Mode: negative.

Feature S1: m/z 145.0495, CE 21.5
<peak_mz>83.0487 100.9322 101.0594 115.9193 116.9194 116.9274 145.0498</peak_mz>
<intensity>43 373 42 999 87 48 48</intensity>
Likely inorganic or metal-containing ion. The spectrum may be mixed. Retention time: 21.8 min.

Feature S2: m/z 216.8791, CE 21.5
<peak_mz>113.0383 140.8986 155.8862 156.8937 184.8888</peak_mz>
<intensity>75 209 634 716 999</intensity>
Likely inorganic or metal-containing ion. Retention time: 21.8 min.

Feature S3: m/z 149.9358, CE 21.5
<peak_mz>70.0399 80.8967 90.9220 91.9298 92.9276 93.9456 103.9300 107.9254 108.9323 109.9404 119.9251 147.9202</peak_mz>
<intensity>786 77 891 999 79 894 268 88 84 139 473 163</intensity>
Likely inorganic or metal-containing ion. Retention time: 21.8 min.

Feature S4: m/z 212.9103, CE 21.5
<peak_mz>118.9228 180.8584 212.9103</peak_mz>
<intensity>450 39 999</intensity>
Likely inorganic or metal-containing ion. Retention time: 21.8 min.

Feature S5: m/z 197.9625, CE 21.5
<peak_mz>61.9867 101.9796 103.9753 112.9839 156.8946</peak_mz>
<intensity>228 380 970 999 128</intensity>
Likely inorganic or metal-containing ion. Retention time: 21.8 min.

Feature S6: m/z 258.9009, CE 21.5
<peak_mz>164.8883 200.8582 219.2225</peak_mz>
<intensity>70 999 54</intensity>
Likely inorganic or metal-containing ion. A better scan would help confirm this. Retention time: 21.8 min.

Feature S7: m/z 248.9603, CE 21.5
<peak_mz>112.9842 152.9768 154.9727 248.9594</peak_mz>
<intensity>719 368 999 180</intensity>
Likely inorganic or metal-containing ion. Retention time: 21.8 min.

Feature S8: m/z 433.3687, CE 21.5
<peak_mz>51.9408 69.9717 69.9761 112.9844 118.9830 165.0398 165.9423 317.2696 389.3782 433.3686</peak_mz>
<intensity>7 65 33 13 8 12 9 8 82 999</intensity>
Ion C28H49O3-, likely [M-H]- of C28H50O3; structure open. Retention time: 21.8 min.

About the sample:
Sample origin: Solanum lycopersicum
Acquired on: Thermo Q Exactive Plus Orbitrap
Study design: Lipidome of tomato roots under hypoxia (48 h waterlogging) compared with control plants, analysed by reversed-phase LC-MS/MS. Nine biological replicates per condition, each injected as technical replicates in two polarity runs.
Material: roots
Treatment: hypoxia (48 h waterlogging)
Method: C30 reversed phase, negative mode
Extract: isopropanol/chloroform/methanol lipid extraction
Strain: Moneymaker
Dataset: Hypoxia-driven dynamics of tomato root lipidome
